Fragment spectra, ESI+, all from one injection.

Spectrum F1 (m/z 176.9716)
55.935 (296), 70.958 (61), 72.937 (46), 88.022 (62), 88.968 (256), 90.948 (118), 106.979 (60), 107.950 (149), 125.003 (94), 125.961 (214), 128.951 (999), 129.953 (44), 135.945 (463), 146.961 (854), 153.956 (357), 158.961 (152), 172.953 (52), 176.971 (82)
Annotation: Reads as inorganic or metal-containing ion. Eluted at 0.1 min.

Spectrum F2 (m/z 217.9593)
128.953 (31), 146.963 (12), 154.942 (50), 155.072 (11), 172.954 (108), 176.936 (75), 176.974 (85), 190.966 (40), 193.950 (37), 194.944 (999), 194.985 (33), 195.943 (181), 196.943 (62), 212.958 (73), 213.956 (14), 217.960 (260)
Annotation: Reads as inorganic or metal-containing ion. Eluted at 0.1 min.

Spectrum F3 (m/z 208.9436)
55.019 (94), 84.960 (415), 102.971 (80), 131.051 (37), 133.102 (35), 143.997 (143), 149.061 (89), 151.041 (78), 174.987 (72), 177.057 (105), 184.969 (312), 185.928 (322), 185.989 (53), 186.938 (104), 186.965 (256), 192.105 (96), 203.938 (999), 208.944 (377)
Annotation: Reads as inorganic or metal-containing ion. Eluted at 0.1 min.

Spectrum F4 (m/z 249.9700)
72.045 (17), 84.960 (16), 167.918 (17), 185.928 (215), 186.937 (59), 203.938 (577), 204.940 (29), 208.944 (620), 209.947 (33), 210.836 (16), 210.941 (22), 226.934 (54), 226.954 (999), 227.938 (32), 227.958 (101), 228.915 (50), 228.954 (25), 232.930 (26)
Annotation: Reads as inorganic or metal-containing ion. Eluted at 0.1 min.

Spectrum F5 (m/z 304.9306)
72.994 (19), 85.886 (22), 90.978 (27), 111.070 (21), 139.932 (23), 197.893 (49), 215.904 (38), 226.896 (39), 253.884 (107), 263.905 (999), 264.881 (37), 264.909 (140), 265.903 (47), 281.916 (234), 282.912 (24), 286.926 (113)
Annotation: Reads as inorganic or metal-containing ion. Eluted at 0.1 min.

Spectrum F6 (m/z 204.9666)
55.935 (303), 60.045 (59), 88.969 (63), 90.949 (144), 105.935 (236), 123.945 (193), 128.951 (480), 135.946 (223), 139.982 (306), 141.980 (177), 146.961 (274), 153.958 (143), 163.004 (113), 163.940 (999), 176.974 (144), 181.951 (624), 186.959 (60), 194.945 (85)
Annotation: Reads as inorganic or metal-containing ion. Eluted at 0.1 min.

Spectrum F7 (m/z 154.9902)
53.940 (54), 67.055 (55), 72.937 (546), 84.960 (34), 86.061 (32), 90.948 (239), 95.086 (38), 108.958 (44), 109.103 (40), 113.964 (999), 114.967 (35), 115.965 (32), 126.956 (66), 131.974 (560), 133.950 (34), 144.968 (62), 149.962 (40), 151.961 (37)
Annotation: Reads as inorganic or metal-containing ion. Eluted at 0.1 min.

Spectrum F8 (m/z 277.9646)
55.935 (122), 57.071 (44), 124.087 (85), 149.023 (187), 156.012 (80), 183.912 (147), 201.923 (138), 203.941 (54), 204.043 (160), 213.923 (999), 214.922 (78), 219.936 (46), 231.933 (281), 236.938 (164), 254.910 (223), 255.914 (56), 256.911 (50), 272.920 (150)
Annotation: Reads as inorganic or metal-containing ion. Eluted at 0.1 min.

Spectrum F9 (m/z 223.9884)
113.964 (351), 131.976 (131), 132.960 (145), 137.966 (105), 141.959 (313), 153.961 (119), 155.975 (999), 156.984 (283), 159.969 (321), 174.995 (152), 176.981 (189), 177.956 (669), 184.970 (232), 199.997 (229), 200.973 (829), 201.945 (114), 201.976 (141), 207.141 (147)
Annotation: Reads as inorganic or metal-containing ion. Eluted at 0.1 min.

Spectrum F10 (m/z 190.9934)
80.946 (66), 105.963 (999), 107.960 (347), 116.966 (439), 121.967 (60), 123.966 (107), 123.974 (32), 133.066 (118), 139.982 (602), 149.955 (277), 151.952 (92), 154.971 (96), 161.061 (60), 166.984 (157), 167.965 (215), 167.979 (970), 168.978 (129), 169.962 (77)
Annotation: Reads as inorganic or metal-containing ion. Eluted at 0.1 min.

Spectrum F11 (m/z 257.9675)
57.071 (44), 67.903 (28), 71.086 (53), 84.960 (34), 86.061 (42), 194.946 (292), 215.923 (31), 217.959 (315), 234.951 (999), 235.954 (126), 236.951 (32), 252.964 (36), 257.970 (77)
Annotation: Reads as inorganic or metal-containing ion. Eluted at 0.2 min.

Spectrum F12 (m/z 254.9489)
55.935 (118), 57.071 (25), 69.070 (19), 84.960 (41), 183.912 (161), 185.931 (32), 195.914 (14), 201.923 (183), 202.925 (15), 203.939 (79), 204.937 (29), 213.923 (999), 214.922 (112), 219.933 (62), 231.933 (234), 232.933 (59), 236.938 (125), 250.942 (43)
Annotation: Reads as inorganic or metal-containing ion. Eluted at 0.2 min.

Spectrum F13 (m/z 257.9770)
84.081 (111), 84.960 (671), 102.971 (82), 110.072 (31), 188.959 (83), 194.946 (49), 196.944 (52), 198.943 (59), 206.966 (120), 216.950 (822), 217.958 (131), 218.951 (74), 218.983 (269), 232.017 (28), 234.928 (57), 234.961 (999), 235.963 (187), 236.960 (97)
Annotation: Reads as inorganic or metal-containing ion. Eluted at 0.2 min.

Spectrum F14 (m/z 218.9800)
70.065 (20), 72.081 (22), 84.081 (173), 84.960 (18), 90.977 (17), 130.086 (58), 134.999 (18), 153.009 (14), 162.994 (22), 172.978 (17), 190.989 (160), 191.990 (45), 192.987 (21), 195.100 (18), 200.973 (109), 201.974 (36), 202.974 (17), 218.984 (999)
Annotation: Reads as iron adduct ion (FeC9H9NS+). A better scan would help confirm this. Eluted at 0.2 min.

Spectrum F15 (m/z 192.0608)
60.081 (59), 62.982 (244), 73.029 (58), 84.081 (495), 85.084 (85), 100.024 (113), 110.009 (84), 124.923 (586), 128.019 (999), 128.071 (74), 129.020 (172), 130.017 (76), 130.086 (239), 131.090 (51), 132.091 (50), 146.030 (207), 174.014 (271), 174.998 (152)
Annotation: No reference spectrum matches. No confident formula. Eluted at 0.2 min.

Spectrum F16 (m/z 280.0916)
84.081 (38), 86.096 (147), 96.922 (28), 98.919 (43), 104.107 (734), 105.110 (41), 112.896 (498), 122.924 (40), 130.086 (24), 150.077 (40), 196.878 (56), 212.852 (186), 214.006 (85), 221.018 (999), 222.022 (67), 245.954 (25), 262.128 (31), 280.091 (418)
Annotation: Likely Glycero-3-phosphocholine, C[N+](C)(C)CCOP(=O)([O-])OCC(O)CO (C8H20NO6P, [M+Na]+). Class: Glycerophospholipids. A better scan would help confirm this. Eluted at 0.2 min.
Assigned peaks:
86.096: C5H12N+ loss of C3H8NaO6P
104.107: C5H14NO+ choline
221.018: C5H11NaO6P+ loss of C3H9N
280.091: precursor
Chance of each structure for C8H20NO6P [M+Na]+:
Glycero-3-phosphocholine, C[N+](C)(C)CCOP(=O)([O-])OCC(O)CO, p=0.79
beta-glycerylphosphocholine, C[N+](C)(C)CCOP(=O)([O-])OC(CO)CO, p=0.06
not listed, p=0.15

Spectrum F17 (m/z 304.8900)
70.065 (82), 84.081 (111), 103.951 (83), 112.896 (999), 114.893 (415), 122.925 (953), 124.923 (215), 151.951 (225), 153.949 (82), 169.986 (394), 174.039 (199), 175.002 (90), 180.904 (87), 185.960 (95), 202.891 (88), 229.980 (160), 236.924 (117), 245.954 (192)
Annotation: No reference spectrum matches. No confident formula. By mass alone: 84.081 C5H10N+, 70.065 C4H8N+. Eluted at 0.2 min.

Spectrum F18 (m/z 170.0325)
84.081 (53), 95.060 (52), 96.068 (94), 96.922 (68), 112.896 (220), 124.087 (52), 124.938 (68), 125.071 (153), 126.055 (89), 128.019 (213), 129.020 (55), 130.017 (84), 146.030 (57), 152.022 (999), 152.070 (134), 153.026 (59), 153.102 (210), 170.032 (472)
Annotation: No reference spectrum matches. No confident formula. Mass differences fit H2O to 152.022. Eluted at 0.2 min.

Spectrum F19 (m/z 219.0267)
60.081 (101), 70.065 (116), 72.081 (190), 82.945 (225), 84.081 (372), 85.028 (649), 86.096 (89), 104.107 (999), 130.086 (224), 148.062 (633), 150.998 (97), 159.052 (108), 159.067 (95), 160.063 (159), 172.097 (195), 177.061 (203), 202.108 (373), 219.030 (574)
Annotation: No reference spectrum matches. No confident formula. By mass alone: 85.028 C4H5O2+, 70.065 C4H8N+. Eluted at 0.3 min.

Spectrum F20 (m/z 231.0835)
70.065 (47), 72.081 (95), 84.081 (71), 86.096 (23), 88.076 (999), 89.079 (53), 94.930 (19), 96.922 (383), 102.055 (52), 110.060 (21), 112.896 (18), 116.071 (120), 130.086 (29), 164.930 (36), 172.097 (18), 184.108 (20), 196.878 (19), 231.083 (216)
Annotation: Best ion formula, uncertain: C8H16NaO6+. A better scan would help confirm this. Some main peaks are unassigned, so the spectrum may be mixed. Eluted at 0.3 min.

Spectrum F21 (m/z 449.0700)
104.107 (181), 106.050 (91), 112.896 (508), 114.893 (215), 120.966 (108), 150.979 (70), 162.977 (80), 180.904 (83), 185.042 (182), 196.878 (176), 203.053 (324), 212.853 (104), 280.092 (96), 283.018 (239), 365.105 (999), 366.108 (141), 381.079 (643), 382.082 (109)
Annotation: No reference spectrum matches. No confident formula. By mass alone: 106.050 C3H8NO3+, 104.107 C5H14NO+. Eluted at 0.3 min.

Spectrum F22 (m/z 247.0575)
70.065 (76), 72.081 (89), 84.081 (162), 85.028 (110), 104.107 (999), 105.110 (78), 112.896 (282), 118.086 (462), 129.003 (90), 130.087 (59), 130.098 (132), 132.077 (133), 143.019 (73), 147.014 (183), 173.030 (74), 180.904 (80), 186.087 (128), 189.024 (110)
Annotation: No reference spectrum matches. No confident formula. By mass alone: 118.086 C5H12NO2+, 85.028 C4H5O2+, 84.081 C5H10N+, 72.081 C4H10N+, 70.065 C4H8N+. Eluted at 0.3 min.

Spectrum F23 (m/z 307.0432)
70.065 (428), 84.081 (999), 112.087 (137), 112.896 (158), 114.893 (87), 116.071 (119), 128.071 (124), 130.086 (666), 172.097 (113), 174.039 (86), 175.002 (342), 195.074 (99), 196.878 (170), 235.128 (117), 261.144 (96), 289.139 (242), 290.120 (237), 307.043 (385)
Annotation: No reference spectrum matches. Ranked ion formulas (unconfirmed): C8H12N4O7P+, score 0.08. Mass differences fit C5H8O4 to 175.002. By mass alone: 116.071 C5H10NO2+, 84.081 C5H10N+, 70.065 C4H8N+. Eluted at 0.3 min.

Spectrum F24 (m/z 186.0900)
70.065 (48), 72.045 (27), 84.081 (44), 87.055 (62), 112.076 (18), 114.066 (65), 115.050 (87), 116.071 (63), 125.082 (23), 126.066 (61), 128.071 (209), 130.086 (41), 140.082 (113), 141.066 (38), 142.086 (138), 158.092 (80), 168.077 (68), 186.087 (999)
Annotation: Ion C7H12N3O3+, likely [M+H]+ of C7H11N3O3; structure open. Eluted at 0.3 min.
Assigned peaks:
70.065: C4H8N+ loss of C3H4N2O3
72.045: C3H6NO+ loss of C4H6N2O2
84.081: C5H10N+ loss of C2H2N2O3
87.055: C3H7N2O+ loss of C4H5NO2
112.076: C6H10NO+ loss of CH2N2O2
114.066: C4H8N3O+ loss of C3H4O2
115.050: C4H7N2O2+ loss of C3H5NO
116.071: C5H10NO2+ loss of C2H2N2O
126.066: C5H8N3O+ loss of C2H4O2
128.071: C6H10NO2+ loss of CH2N2O
130.086: C6H12NO2+ loss of CN2O
140.082: C6H10N3O+ loss of CH2O2
141.066: C6H9N2O2+ loss of CH3NO
158.092: C6H12N3O2+ loss of CO
168.077: C7H10N3O2+ loss of H2O
186.087: precursor

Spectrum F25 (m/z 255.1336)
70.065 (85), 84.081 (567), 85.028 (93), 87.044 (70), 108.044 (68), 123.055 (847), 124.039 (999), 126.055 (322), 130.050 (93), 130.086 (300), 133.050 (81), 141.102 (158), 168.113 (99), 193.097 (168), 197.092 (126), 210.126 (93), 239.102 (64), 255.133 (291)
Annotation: Best ion formula, uncertain: C12H19N2O4+. A better scan would help confirm this. Eluted at 0.3 min.
Assigned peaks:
70.065: C4H8N+ loss of C8H11NO4
84.081: C5H10N+ loss of C7H9NO4
85.028: C4H5O2+ loss of C8H14N2O2
87.044: C4H7O2+ loss of C8H12N2O2
108.044: C6H6NO+ loss of C6H13NO3
123.055: C6H7N2O+ loss of C6H12O3
124.039: C6H6NO2+ loss of C6H13NO2
126.055: C6H8NO2+ loss of C6H11NO2
130.050: C5H8NO3+ loss of C7H11NO
130.086: C6H12NO2+ loss of C6H7NO2
133.050: C5H9O4+ loss of C7H10N2
141.102: C7H13N2O+ loss of C5H6O3
193.097: C10H13N2O2+ loss of C2H6O2
197.092: C9H13N2O3+ loss of C3H6O
239.102: C11H15N2O4+ loss of CH4
255.133: precursor

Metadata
Organism or sample type: Homo sapiens
Instrument: Q Exactive
Preparation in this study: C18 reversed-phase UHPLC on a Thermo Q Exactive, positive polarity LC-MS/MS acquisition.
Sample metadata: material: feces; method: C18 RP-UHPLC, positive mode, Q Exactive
Title: ONR HumanStudy
